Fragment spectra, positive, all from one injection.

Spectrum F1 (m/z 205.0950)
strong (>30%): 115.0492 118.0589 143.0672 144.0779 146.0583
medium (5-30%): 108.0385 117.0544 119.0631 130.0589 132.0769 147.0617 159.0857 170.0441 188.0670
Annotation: Neutral losses: NH3 to 188.0670. Tentative composition C11H13N2O2+. This scan alone may not settle the call. Some main peaks are unassigned, so the spectrum may be mixed. RT = 0.8 min

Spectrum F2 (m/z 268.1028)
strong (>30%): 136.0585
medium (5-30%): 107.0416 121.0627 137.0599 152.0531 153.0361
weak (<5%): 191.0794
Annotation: Neutral losses: C5H8O4 to 136.0585. [M+H]+ of C10H13N5O4; probably Adenosine, Nc1ncnc2c1ncn2C1OC(CO)C(O)C1O or a near isomer. RT = 0.4 min.
Chance of each structure for C10H13N5O4 [M+H]+: Adenosine, Nc1ncnc2c1ncn2C1OC(CO)C(O)C1O (0.38) | other (0.62)

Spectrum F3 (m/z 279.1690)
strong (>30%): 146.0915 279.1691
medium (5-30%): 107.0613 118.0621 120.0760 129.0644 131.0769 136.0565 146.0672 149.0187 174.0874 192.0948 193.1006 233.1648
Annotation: Ion C15H23N2O3+, likely [M+H]+ of C15H22N2O3; structure open. RT = 2.4 min

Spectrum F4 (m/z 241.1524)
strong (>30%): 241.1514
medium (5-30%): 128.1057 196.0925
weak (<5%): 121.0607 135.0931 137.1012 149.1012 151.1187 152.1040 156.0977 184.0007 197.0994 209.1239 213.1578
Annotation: Neutral losses: CH4O to 209.1239, C2H7N to 196.0925. Tentative composition C12H21N2O3+. This scan alone may not settle the call. RT = 0.3 min

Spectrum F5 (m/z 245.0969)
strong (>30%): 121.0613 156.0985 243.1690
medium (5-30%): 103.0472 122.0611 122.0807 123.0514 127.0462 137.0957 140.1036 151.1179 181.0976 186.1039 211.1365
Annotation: Fragments with one fitting formula: 137.0957 C9H13O+. No confident formula. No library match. RT = 0.5 min

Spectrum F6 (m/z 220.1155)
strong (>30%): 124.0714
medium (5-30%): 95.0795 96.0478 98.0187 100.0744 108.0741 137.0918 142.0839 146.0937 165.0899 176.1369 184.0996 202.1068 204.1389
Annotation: Tentative composition C9H18NO5+. This scan alone may not settle the call. Some main peaks are unassigned, so the spectrum may be mixed. RT = 0.6 min

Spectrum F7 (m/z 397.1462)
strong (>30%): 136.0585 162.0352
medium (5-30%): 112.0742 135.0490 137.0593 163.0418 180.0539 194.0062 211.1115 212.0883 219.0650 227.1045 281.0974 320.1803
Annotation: Ion C15H21N6O7+, likely [M+H]+ of C15H20N6O7; structure open. Likely class: Purine nucleosides. RT = 2.4 min.
Chance of each structure for C15H20N6O7 [M+H]+: CC(O)C(NC(=O)Nc1ncnc2c1ncn2C1OC(CO)CC1O)C(=O)O (in silico) (0.09) | CC(O)C(NC(=O)Nc1ncnc2c1ncn2C1CC(O)C(CO)O1)C(=O)O (in silico) (0.07) | CC(O)C(C=O)NC(=O)Nc1ncnc2c1ncn2C1OC(CO)C(O)C1O (0.05) | CC(O)C(N)C(=O)C(=O)Nc1ncnc2c1ncn2C1OC(CO)C(O)C1O (0.04) | other (0.75)

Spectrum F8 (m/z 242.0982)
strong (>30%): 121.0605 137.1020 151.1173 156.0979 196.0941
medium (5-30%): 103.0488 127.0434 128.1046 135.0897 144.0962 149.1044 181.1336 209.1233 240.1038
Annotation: Neutral losses: C3H2O3 to 156.0979. Tentative composition C9H17NNaO5+. Another ion of the same compound would help confirm this. RT = 0.5 min

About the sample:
Source given for the study: animalia
Acquired on: maXis
Preparation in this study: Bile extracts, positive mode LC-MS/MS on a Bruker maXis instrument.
Material: bile
Method: positive mode LC-MS/MS, maXis
Study: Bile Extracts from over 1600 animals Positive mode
